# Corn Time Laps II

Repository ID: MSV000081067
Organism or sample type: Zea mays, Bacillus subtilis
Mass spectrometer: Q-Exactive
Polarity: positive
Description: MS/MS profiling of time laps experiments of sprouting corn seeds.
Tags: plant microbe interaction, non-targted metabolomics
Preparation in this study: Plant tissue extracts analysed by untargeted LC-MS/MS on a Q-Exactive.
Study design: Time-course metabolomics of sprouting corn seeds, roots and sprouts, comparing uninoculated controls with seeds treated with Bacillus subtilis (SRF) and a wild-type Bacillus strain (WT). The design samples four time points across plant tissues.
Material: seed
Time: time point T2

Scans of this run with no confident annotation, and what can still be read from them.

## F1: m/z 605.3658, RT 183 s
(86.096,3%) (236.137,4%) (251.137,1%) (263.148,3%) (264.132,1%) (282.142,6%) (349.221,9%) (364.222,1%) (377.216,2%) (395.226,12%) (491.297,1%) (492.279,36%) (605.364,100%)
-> Likely formula C28H50N6O7 ([M+Na]+, ion C28H50N6NaO7+). This ion alone may not settle the call. (p = 0.74).
Peak formulas, by exact mass: 86.096 C5H12N+; 236.137 C10H19N3NaO2+; 605.364 C28H50N6NaO7+ (precursor)

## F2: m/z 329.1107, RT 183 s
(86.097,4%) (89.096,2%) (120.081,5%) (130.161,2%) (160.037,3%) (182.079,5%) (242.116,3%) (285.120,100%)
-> Ion formula probably C15H18N2NaO5+. (p = 0.53).
Peak formulas, by exact mass: 86.097 C5H12N+; 120.081 C8H10N+; 182.079 C7H13NNaO3+; 285.120 C14H18N2NaO3+ (CO2 lost)

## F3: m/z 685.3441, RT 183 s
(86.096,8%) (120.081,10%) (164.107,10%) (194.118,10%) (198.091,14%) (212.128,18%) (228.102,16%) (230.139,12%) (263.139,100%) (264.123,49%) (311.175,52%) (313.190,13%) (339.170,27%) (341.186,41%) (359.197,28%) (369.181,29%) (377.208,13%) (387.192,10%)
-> Low-mass fragments fit 120.081 C8H10N+, 86.096 C5H12N+.

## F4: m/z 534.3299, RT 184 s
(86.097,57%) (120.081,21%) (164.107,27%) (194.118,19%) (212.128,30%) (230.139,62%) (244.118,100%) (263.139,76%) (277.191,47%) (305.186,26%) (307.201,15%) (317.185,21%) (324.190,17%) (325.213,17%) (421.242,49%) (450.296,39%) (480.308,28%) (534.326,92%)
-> Low-mass fragments fit 120.081 C8H10N+, 86.097 C5H12N+. Possible markers: 120.081 (phenylalanine immonium), 86.097 (leucine or isoleucine immonium).

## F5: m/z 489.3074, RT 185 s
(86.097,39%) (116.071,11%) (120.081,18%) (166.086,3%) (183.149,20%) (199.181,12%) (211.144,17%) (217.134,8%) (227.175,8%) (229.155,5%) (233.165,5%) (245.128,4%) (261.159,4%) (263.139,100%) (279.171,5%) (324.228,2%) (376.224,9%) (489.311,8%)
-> Likely formula C26H40N4O5 ([M+H]+, ion C26H41N4O5+). (p = 0.79).
Peak formulas, by exact mass: 86.097 C5H12N+; 116.071 C5H10NO2+; 120.081 C8H10N+; 183.149 C10H19N2O+; 199.181 C11H23N2O+; 211.144 C11H19N2O2+; 217.134 C13H17N2O+; 227.175 C12H23N2O2+; 229.155 C11H21N2O3+; 233.165 C14H21N2O+; 261.159 C15H21N2O2+; 263.139 C14H19N2O3+; 279.171 C15H23N2O3+; 376.224 C20H30N3O4+; 489.311 C26H41N4O5+ (precursor)

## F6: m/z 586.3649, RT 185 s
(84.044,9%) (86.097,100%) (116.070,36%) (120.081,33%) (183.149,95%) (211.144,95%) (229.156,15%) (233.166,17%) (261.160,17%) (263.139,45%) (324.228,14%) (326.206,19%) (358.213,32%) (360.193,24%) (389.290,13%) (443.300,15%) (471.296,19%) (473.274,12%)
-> Low-mass fragments fit 120.081 C8H10N+, 116.070 C5H10NO2+, 86.097 C5H12N+, 84.044 C4H6NO+. Possible markers: 120.081 (phenylalanine immonium), 86.097 (leucine or isoleucine immonium).

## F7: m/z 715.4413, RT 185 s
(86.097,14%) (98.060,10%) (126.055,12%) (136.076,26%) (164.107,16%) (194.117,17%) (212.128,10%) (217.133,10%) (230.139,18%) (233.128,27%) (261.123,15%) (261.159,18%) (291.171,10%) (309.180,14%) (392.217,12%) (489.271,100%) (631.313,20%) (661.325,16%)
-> Low-mass fragments fit 86.097 C5H12N+.

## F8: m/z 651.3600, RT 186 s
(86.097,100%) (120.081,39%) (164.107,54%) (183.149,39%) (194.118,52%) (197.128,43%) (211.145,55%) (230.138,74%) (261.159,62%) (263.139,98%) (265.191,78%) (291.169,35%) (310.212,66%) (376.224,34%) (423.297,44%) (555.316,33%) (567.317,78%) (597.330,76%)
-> Likely formula C32H50N4O10 ([M+H]+, ion C32H51N4O10+). (p = 0.82).
Peak formulas, by exact mass: 86.097 C5H12N+; 120.081 C8H10N+; 164.107 C10H14NO+; 183.149 C10H19N2O+; 194.118 C11H16NO2+; 197.128 C10H17N2O2+; 211.145 C11H19N2O2+; 230.138 C11H20NO4+; 261.159 C15H21N2O2+; 263.139 C14H19N2O3+; 265.191 C15H25N2O2+; 291.169 C16H23N2O3+; 310.212 C16H28N3O3+; 376.224 C20H30N3O4+; 597.330 C32H45N4O7+ (3 H2O lost)
